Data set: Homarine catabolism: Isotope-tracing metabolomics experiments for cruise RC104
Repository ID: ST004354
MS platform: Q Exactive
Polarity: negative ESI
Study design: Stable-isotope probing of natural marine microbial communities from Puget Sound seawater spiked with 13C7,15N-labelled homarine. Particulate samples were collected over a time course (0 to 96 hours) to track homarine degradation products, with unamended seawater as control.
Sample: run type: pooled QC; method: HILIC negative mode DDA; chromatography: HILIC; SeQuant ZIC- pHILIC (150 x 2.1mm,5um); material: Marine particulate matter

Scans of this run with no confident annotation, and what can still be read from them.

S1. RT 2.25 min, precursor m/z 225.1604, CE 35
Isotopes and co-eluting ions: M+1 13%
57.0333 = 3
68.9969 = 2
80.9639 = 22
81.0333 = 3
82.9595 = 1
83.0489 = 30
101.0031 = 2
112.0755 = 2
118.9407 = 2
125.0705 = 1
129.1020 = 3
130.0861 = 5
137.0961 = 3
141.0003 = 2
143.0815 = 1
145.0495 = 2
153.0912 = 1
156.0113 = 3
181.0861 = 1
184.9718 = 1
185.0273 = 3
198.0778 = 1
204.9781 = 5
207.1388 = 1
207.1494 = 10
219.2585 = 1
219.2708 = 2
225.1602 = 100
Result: The ion is C12H21N2O2-. A better scan would help confirm this.

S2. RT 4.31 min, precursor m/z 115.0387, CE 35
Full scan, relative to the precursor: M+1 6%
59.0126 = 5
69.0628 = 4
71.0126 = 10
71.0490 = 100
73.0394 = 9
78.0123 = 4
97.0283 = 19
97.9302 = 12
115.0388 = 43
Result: Losses from the precursor: H2O to 97.0283, CO2 to 71.0490. No formula scored well. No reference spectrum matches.

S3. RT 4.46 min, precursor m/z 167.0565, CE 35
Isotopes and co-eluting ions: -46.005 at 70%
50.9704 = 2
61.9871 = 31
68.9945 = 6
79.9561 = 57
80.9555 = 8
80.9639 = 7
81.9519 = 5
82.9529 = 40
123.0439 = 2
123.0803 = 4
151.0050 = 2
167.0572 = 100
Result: Likely inorganic or metal-containing ion. Estimated probability 0.80.

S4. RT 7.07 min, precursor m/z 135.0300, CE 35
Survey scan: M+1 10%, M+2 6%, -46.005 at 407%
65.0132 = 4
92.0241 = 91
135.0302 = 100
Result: Ion formula probably C4H7O5-. This ion alone may not settle the call.

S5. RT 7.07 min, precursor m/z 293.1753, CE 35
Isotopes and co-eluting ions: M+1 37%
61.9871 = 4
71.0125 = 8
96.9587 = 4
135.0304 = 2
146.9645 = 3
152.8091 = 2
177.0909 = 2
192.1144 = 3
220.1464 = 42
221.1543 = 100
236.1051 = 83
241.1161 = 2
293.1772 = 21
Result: Likely formula C17H26O4 ([M-H]-, ion C17H25O4-).

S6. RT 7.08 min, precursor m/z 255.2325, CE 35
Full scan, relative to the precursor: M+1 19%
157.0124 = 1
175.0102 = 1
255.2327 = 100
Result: Ion formula probably C16H31O2-.

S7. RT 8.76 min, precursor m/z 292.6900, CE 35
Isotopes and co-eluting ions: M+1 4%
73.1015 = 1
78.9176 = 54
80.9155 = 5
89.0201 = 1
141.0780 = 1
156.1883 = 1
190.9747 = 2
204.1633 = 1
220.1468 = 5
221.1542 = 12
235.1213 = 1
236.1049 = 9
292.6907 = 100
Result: Likely inorganic or metal-containing ion. Estimated probability 0.80.

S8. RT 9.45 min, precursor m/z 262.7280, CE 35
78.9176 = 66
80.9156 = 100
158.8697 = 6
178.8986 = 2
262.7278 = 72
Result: Likely inorganic or metal-containing ion. Estimated probability 0.65.

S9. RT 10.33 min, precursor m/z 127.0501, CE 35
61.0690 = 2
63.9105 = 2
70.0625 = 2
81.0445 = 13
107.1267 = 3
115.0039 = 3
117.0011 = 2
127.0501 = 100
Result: Losses from the precursor: CH2O2 to 81.0445. No formula scored well. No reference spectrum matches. The spectrum may be mixed.

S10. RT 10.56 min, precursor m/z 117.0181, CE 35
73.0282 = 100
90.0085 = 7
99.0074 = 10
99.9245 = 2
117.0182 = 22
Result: Losses from the precursor: H2O to 99.0074, CO2 to 73.0282. No formula scored well. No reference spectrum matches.

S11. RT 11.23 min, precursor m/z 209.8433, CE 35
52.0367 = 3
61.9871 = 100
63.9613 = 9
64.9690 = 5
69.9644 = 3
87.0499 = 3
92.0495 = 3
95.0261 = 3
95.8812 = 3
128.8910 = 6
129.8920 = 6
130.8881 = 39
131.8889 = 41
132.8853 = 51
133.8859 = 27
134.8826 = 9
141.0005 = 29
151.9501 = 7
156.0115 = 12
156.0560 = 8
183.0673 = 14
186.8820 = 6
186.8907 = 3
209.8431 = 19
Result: Likely inorganic or metal-containing ion. Estimated probability 0.80. The spectrum may be mixed.

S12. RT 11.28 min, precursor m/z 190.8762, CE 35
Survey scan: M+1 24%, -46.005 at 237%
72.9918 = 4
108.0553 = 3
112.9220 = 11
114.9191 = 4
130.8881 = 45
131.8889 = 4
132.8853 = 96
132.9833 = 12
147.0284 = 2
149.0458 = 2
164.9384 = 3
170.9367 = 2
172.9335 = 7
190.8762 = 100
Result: Likely inorganic or metal-containing ion. Estimated probability 0.80.

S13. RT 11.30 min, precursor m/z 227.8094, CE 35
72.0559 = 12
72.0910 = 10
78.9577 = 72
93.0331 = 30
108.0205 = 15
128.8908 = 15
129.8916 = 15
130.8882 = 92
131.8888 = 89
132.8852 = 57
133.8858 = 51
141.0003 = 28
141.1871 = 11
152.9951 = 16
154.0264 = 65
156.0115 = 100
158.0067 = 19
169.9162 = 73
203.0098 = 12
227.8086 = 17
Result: Likely inorganic or metal-containing ion. Estimated probability 0.80. The spectrum may be mixed.

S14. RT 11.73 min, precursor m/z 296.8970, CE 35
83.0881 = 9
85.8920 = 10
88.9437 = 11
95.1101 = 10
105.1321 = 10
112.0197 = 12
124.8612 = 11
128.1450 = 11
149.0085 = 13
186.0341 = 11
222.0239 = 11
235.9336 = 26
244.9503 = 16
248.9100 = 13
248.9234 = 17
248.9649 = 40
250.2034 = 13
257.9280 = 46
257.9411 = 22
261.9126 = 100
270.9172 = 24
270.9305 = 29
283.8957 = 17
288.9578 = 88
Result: Likely inorganic or metal-containing ion. Estimated probability 0.80.

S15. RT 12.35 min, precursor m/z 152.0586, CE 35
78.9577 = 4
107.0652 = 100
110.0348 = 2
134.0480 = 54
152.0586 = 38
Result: Losses from the precursor: H2O to 134.0480. Small ions: 134.0480 C5H4N5-. Often a marker: 134.0480 (deprotonated adenine); isomers are possible. No formula scored well. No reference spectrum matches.

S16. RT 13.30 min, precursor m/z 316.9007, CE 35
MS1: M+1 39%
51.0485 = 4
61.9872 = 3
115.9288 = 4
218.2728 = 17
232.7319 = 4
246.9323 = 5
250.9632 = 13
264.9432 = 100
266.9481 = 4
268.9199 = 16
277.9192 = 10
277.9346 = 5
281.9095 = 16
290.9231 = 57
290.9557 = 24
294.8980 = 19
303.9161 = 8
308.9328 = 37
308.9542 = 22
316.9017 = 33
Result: Likely inorganic or metal-containing ion. Estimated probability 0.80.

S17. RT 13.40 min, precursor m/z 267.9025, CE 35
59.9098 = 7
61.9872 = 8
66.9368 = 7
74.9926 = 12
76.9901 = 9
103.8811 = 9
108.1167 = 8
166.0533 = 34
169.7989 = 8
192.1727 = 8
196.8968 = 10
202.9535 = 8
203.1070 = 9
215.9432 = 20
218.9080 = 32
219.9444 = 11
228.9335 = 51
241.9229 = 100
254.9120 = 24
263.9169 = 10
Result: Likely inorganic or metal-containing ion. Estimated probability 0.80.

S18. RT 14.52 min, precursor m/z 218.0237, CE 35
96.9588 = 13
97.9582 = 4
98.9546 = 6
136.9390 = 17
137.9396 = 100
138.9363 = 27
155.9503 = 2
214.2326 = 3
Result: Likely inorganic or metal-containing ion. Estimated probability 0.65. The spectrum may be mixed.

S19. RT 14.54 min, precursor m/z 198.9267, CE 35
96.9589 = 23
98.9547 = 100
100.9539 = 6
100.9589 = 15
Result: Likely inorganic or metal-containing ion. Estimated probability 0.80.
